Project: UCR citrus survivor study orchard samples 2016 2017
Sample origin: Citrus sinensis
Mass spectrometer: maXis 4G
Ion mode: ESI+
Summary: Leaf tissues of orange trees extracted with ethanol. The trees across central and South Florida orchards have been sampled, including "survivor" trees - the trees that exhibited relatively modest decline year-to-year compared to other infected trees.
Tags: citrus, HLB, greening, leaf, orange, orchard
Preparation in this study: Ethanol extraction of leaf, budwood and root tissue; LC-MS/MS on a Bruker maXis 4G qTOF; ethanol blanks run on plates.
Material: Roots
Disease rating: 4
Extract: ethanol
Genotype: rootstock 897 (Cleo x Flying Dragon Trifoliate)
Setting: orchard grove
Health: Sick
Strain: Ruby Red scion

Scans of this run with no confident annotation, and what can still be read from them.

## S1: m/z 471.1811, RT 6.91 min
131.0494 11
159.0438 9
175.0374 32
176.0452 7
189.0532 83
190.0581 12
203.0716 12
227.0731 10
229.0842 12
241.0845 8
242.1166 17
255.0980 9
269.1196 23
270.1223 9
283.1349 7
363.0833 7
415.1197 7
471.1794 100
C29H27O6+; most likely C29H26O6 as [M+H]+. No structure assigned. A better scan would help confirm this.

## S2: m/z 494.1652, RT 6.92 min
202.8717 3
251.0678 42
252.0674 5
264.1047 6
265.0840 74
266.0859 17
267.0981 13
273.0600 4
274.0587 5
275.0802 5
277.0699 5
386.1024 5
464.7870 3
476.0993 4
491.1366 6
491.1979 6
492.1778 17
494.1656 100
Ion formula probably C29H26NaO6+. What was isolated is the M+1 isotope of that ion.

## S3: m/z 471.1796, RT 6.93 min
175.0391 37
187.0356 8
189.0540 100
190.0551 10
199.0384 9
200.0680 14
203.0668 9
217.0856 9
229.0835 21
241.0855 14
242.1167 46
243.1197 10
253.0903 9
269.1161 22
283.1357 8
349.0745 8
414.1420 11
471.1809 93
Ion formula probably C29H27O6+. A better scan would help confirm this.

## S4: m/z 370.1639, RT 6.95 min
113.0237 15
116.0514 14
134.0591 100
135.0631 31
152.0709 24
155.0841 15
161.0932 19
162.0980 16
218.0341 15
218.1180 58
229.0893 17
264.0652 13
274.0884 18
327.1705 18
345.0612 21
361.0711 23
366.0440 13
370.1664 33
Fragment formulas: 218.1180 C13H16NO2+, 155.0841 C12H11+, 152.0709 C8H10NO2+, 134.0591 C8H8NO+, 113.0237 C5H5O3+. Ion formula probably C21H24NO5+. Much of the strong signal is not assigned to this ion.

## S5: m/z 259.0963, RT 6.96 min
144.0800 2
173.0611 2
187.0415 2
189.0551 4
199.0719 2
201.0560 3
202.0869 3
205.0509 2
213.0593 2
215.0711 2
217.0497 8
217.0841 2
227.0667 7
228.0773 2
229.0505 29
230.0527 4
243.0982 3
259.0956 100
Neutral losses: C3H6 to 217.0497. Assigned ions: 229.0505 C13H9O4+, 217.0497 C12H9O4+. C15H15O4+; most likely C15H14O4 as [M+H]+. No structure assigned.
Structure candidates for C15H14O4 [M+H]+, most likely first: Alloxanthoxyletin, COc1cc2oc(=O)ccc2c2c1C=CC(C)(C)O2, p=0.18 | Xanthoxyletin, COc1c2c(cc3oc(=O)ccc13)OC(C)(C)C=C2, p=0.16 | 4-methoxy-8,8-dimethylpyrano[2,3-f]chromen-2-one, COc1cc(=O)oc2c3c(ccc12)OC(C)(C)C=C3, p=0.09 | 5-Methoxyseselin, COc1cc2c(c3oc(=O)ccc13)C=CC(C)(C)O2, p=0.03 | not listed, p=0.54

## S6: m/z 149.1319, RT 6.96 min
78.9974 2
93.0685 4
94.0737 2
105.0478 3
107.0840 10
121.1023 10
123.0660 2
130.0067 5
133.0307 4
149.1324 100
Neutral losses: C3H6 to 107.0840, C4H8 to 93.0685. Ion formula C11H17+; adduct and structure open. A better scan would help confirm this.

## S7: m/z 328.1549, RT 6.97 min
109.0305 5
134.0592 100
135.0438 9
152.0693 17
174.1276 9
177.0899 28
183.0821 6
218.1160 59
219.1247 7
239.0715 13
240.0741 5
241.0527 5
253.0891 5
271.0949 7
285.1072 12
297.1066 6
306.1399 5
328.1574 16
C19H22NO4+; most likely C19H21NO4 as [M+H]+. No structure assigned.

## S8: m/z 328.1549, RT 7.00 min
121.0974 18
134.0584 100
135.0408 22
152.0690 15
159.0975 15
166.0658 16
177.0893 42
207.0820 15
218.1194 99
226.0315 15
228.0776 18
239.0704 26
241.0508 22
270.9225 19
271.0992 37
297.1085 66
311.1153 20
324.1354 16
Peaks explained: 241.0508 C14H9O4+, 239.0704 C15H11O3+, 177.0893 C11H13O2+, 166.0658 C12H8N+, 152.0690 C8H10NO2+. C19H22NO4+; most likely C19H21NO4 as [M+H]+. No structure assigned.

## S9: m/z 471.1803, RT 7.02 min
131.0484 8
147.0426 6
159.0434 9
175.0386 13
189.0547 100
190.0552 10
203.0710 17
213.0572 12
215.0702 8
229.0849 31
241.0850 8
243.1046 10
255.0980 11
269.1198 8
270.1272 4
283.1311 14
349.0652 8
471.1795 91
Fragment formulas: 283.1311 C18H19O3+, 229.0849 C14H13O3+, 203.0710 C12H11O3+, 189.0547 C11H9O3+, 175.0386 C10H7O3+, 159.0434 C10H7O2+. C29H27O6+; most likely C29H26O6 as [M+H]+. No structure assigned. Class: Coumarins and derivatives.

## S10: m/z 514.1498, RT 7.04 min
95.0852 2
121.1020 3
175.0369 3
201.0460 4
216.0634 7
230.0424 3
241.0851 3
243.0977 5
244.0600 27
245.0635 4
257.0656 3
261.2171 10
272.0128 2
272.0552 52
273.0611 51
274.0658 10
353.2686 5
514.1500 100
Assigned ions: 273.0611 C11H13O8+, 272.0552 C14H10NO5+, 244.0600 C13H10NO4+. Ion formula probably C29H24NO8+.
Structure candidates for C29H23NO8 [M+H]+, most likely first: COc1ccc2ccc(=O)oc2c1C=CC1(C)COc2c(ccc3c(=O)c4c(O)cc(O)cc4n(C)c23)O1 (in silico), p=0.12 | not listed, p=0.88

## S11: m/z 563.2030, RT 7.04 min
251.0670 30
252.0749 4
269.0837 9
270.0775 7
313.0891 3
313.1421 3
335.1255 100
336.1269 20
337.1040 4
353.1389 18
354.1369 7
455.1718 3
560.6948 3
Main product ions: 353.1389 C21H21O5+, 251.0670 C14H12NaO3+. C33H32NaO7+; most likely C33H32O7 as [M+Na]+. No structure assigned.

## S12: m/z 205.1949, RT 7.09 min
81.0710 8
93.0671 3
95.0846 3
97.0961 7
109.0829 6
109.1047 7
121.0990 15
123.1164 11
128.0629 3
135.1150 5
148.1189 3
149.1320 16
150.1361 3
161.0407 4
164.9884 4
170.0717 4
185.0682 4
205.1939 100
Neutral losses: C4H8 to 149.1320. Fragments: 149.1320 C11H17+, 123.1164 C9H15+, 95.0846 C7H11+, 81.0710 C6H9+. Ion formula C15H25+; adduct and structure open.

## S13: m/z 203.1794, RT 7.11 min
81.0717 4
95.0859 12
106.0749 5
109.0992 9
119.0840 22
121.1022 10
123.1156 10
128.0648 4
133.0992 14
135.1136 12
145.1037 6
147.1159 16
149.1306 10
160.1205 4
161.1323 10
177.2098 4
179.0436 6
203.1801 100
Neutral losses: C3H6 to 161.1323, C4H8 to 147.1159. Peaks explained: 161.1323 C12H17+, 147.1159 C11H15+, 119.0840 C9H11+, 95.0859 C7H11+. Ion formula C15H23+; adduct and structure open.

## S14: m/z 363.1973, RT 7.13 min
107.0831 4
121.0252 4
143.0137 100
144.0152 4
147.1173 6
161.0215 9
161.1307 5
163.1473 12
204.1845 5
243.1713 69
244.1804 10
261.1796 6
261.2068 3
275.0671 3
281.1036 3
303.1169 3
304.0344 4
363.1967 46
Peaks explained: 243.1713 C15H24NaO+, 163.1473 C12H19+, 161.0215 C7H6NaO3+, 147.1173 C11H15+. Ion formula probably C19H32NaO3S+.

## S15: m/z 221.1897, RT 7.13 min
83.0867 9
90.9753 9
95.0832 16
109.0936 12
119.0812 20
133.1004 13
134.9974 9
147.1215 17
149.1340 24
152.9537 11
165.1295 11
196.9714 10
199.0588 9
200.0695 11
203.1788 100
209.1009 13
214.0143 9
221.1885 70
Neutral losses: H2O to 203.1788. Peaks explained: 203.1788 C15H23+, 133.1004 C10H13+, 83.0867 C6H11+. Ion formula C15H25O+; adduct and structure open.

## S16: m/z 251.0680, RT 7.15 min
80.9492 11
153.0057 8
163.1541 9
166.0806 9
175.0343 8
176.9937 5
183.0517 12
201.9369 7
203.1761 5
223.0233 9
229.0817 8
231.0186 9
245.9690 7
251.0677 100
Ion formula C14H12NaO3+; adduct and structure open. This ion alone may not settle the call.

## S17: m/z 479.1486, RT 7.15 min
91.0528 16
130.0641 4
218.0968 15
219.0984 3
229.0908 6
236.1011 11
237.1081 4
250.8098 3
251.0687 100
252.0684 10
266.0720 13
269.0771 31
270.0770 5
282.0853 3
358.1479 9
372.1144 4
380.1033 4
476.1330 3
Ion formula C28H24NaO6+; adduct and structure open. A better scan would help confirm this.

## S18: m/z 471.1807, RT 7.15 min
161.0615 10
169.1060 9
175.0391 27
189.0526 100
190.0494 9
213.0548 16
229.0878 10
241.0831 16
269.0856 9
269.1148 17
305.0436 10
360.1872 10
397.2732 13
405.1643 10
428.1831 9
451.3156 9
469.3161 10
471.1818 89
Assigned ions: 269.1148 C17H17O3+, 213.0548 C13H9O3+, 175.0391 C10H7O3+. Ion formula probably C29H27O6+. Much of the strong signal is not assigned to this ion.

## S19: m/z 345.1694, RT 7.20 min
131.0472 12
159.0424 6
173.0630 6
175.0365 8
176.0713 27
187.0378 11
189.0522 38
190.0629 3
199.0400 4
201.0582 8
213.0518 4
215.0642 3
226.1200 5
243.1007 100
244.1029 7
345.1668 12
C20H25O5+; most likely C20H24O5 as [M+H]+. No structure assigned. A better scan would help confirm this.

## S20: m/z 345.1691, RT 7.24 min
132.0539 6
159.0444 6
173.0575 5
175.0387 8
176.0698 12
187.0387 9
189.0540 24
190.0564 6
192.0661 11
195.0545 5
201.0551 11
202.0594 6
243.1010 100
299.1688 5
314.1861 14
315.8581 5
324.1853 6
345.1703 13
Main product ions: 243.1010 C15H15O3+, 201.0551 C12H9O3+, 189.0540 C11H9O3+. C20H25O5+; most likely C20H24O5 as [M+H]+. No structure assigned.
Structure candidates, most likely first: COc1ccc2ccc(=O)oc2c1CC(OC(=O)CC(C)C)C(C)(C)O as [M+H-H2O]+, p=0.10 | C=C(C)C(COC(=O)CC(C)C)c1c(OC)ccc2ccc(=O)oc12 as [M+H]+, p=0.06 | not listed, p=0.84

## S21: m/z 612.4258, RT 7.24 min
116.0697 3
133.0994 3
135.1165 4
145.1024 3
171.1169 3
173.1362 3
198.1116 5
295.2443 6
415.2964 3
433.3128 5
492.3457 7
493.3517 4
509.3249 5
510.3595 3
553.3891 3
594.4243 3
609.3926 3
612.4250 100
Ion formula probably C37H58NO6+. A better scan would help confirm this.

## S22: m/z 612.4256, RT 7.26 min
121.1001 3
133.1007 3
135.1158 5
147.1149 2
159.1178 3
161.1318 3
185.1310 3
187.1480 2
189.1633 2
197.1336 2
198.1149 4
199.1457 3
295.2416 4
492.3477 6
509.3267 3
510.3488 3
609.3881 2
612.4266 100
Ion formula probably C37H58NO6+. A better scan would help confirm this.

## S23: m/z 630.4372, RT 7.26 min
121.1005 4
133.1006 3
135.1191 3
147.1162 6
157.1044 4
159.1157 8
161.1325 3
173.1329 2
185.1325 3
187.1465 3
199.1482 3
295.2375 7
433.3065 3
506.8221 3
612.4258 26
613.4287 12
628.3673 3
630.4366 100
Neutral losses: H2O to 612.4258. Ranked ion formulas (unconfirmed): C32H65NNaO7S+ (score 0.68, explains 84%); C35H61NNaO7+ (score 0.17, explains 80%). If right, neutral C32H65NO7S, [M+Na]+. Assuming C32H65NNaO7S+: assigned ions: 612.4258 C32H63NNaO6S+, 159.1157 C12H15+, 147.1162 C11H15+, 121.1005 C9H13+.

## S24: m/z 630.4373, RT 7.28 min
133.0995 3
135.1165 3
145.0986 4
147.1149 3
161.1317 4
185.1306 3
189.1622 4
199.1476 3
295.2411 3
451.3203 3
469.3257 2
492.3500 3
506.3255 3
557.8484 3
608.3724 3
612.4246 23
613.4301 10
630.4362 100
Neutral losses: H2O to 612.4246. Low-mass fragments fit 135.1165 C10H15+. Ranked ion formulas (unconfirmed): C35H61NNaO7+ (score 0.16, explains 83%).

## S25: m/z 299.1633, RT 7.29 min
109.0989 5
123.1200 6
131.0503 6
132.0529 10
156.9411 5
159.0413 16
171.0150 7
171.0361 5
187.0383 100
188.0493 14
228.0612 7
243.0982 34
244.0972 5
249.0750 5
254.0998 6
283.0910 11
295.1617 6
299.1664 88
C19H23O3+; most likely C19H22O3 as [M+H]+. No structure assigned. A better scan would help confirm this.
Structure candidates for C19H22O3 [M+H]+, most likely first: 7-hydroxy-6,8-bis(3-methylbut-2-enyl)chromen-2-one, CC(C)=CCc1cc2ccc(=O)oc2c(CC=C(C)C)c1O, p=0.15 | Balsamiferone, CC(C)=CCc1cc2cc(CC=C(C)C)c(=O)oc2cc1O, p=0.05 | not listed, p=0.80
